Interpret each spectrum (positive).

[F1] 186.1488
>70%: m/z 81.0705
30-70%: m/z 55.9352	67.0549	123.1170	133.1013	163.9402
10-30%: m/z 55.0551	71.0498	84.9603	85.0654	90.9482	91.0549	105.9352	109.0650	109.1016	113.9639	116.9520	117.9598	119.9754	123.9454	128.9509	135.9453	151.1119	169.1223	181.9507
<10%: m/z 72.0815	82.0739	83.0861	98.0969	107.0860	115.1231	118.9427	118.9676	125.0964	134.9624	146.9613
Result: C10H20NO2+; most likely C10H16O2 as [M+NH4]+. No structure assigned. This scan alone may not settle the call. It comes off at 187 s.
Assigned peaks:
  55.0551 C4H7+ (loss of C6H13NO2)
  67.0549 C5H7+ (loss of C5H13NO2)
  71.0498 C4H7O+ (loss of C6H13NO)
  81.0705 C6H9+ (loss of C4H11NO2)
  83.0861 C6H11+ (loss of C4H9NO2)
  85.0654 C5H9O+ (loss of C5H11NO)
  91.0549 C7H7+ (loss of C3H13NO2)
  107.0860 C8H11+ (loss of C2H9NO2)
  109.0650 C7H9O+ (loss of C3H11NO)
  109.1016 C8H13+ (loss of C2H7NO2)
  123.1170 C9H15+ (loss of CH5NO2)
  125.0964 C8H13O+ (loss of C2H7NO)
  133.1013 C10H13+ (loss of 2 H2O + NH3)
  151.1119 C10H15O+ (loss of H2O + NH3)
  169.1223 C10H17O2+ (loss of NH3)

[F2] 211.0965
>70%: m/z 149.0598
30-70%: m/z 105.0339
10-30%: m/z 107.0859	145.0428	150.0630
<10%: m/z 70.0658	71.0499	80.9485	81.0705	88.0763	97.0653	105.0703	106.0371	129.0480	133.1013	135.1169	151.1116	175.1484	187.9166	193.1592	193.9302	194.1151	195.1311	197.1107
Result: C11H15O4+; most likely C11H14O4 as [M+H]+. No structure assigned. It comes off at 192 s.
Possible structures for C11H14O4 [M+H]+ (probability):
  2-(2-Hydroxyethoxy)ethyl benzoate, O=C(OCCOCCO)c1ccccc1, p=38%
  2-(methoxymethoxy)ethyl benzoate, COCOCCOC(=O)c1ccccc1, p=6%
  none of these, p=56%
Assigned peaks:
  71.0499 C4H7O+ (loss of C7H8O3)
  81.0705 C6H9+ (loss of C5H6O4)
  97.0653 C6H9O+ (loss of C5H6O3)
  105.0339 C7H5O+ (loss of C4H10O3)
  105.0703 C8H9+ (loss of C3H6O4)
  107.0859 C8H11+ (loss of C3H4O4)
  133.1013 C10H13+ (loss of CH2O4)
  149.0598 C9H9O2+ (loss of C2H6O2)

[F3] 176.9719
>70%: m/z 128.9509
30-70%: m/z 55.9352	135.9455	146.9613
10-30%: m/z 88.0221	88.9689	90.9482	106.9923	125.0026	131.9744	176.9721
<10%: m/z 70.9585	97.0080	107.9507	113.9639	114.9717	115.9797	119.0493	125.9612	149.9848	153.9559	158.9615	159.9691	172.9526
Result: Likely inorganic or metal-containing ion. It comes off at 192 s.

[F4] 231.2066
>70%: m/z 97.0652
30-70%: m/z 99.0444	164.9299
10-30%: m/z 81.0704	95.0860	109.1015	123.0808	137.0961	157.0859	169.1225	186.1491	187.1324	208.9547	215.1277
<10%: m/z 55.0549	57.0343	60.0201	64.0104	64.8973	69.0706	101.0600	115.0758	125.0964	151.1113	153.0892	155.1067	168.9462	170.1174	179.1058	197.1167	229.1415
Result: Ion formula probably C12H27N2O2+. It comes off at 188 s.
Assigned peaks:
  55.0549 C4H7+ (loss of C8H20N2O2)
  57.0343 C3H5O+ (loss of C9H22N2O)
  69.0706 C5H9+ (loss of C7H18N2O2)
  81.0704 C6H9+ (loss of C6H18N2O2)
  95.0860 C7H11+ (loss of C5H16N2O2)
  97.0652 C6H9O+ (loss of C6H18N2O)
  99.0444 C5H7O2+ (loss of C7H20N2)
  101.0600 C5H9O2+ (loss of C7H18N2)
  109.1015 C8H13+ (loss of C4H14N2O2)
  115.0758 C6H11O2+ (loss of C6H16N2)
  123.0808 C8H11O+ (loss of C4H16N2O)
  125.0964 C8H13O+ (loss of C4H14N2O)
  186.1491 C10H20NO2+ (loss of C2H7N)

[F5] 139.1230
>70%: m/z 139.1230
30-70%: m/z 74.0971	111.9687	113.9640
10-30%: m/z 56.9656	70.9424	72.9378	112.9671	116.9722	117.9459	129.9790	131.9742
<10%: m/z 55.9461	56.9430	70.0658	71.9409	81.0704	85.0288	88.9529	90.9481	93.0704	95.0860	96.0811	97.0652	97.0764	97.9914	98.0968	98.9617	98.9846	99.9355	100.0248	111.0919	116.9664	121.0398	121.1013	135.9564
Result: Ion formula probably C8H15N2+. This spectrum alone may not be enough to confirm it. Some main peaks are unassigned, so the spectrum may be mixed. It comes off at 186 s.

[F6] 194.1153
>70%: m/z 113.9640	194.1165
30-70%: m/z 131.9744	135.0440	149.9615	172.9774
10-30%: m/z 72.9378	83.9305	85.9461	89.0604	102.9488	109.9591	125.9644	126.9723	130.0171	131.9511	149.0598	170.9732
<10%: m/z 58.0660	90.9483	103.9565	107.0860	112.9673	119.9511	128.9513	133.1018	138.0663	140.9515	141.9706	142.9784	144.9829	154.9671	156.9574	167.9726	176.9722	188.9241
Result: Likely inorganic or metal-containing ion. This scan alone may not settle the call. It comes off at 186 s.

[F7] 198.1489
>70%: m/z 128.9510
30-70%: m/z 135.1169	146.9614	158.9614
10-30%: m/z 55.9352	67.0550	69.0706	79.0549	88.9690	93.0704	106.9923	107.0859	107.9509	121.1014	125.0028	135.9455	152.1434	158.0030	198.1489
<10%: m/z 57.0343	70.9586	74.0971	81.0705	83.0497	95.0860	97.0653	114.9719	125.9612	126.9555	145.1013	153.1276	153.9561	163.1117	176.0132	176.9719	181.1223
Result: Ion formula probably C11H20NO2+. Some main peaks are unassigned, so the spectrum may be mixed. It comes off at 193 s.

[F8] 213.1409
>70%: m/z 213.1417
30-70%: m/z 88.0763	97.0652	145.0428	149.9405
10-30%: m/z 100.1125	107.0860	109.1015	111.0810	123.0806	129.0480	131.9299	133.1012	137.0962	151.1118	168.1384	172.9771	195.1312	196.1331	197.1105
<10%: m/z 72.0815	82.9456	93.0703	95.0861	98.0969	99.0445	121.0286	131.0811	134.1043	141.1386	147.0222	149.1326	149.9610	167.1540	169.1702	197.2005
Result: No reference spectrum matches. Formula: undetermined. Neutral losses: H2O to 195.1312. It comes off at 188 s.

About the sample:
Acquired on: Q Exactive
Study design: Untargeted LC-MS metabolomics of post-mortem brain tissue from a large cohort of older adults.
Sample metadata: run type: blank
Title: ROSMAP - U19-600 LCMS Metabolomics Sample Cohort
Keywords: brain
Repository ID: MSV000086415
